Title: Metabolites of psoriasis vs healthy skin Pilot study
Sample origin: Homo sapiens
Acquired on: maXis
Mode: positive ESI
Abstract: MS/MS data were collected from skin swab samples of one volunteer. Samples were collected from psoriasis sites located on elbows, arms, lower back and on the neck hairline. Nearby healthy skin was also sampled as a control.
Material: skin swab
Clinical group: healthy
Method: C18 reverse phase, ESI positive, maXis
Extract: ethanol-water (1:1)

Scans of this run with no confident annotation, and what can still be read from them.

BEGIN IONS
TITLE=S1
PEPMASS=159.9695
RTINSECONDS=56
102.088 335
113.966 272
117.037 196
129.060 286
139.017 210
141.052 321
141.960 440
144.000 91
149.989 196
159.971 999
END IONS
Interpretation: Reads as inorganic or metal-containing ion. A better scan would help confirm this.

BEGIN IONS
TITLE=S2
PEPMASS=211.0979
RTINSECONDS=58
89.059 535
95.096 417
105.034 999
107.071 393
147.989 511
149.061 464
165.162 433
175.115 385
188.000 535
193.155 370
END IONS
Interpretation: Not annotated.

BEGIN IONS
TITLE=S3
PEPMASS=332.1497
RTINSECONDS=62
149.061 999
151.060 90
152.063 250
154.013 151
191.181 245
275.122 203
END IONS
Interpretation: Ion formula probably C18H22NO5+. Much of the strong signal is not assigned to this ion.

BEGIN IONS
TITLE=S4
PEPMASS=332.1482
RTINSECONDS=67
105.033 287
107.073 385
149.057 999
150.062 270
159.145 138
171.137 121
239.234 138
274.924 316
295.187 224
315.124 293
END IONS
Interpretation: Ion formula probably C18H22NO5+. A better scan would help confirm this. Much of the strong signal is not assigned to this ion.

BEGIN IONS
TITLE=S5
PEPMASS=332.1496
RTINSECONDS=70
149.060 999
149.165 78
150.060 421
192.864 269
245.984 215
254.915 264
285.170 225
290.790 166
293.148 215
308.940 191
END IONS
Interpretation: Ion formula probably C18H22NO5+. Much of the strong signal is not assigned to this ion.

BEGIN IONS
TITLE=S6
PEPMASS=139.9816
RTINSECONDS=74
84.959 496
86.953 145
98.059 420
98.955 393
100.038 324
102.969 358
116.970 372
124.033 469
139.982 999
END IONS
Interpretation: Reads as inorganic or metal-containing ion.

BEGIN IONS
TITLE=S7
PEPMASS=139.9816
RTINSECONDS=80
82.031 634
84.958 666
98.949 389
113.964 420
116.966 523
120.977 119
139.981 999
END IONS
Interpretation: Reads as inorganic or metal-containing ion.

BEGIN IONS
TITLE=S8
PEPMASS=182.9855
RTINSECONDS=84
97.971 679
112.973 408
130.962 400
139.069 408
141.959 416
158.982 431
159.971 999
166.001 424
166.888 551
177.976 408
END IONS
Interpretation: Reads as inorganic or metal-containing ion.

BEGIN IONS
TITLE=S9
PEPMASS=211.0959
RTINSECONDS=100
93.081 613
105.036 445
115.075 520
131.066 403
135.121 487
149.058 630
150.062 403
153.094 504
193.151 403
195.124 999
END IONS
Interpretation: Ion formula probably C11H15O4+. A better scan would help confirm this. Much of the strong signal is not assigned to this ion.

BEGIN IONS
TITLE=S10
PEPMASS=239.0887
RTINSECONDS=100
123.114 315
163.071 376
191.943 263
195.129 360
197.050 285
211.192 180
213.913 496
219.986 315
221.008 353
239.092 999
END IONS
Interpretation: No annotation.

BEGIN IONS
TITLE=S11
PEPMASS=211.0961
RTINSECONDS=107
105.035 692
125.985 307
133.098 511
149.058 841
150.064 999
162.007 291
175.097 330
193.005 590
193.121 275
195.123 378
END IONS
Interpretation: Ion formula probably C11H15O4+. A better scan would help confirm this. Much of the strong signal is not assigned to this ion.

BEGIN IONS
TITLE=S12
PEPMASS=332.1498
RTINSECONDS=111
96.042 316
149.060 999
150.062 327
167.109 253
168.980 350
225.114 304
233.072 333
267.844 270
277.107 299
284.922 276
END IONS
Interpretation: Ion formula probably C18H22NO5+. Much of the strong signal is not assigned to this ion.

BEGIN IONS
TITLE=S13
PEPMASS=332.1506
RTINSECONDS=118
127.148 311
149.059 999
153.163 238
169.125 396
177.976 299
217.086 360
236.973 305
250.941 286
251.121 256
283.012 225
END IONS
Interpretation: Ion formula probably C18H22NO5+. A better scan would help confirm this.

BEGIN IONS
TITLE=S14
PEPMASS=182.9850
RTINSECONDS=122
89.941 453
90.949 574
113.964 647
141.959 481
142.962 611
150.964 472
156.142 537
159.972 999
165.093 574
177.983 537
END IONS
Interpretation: Reads as inorganic or metal-containing ion.

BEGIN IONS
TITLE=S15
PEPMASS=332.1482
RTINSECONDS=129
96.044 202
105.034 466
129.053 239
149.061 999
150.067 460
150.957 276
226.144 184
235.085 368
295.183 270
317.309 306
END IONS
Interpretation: Ion formula probably C18H22NO5+. A better scan would help confirm this.
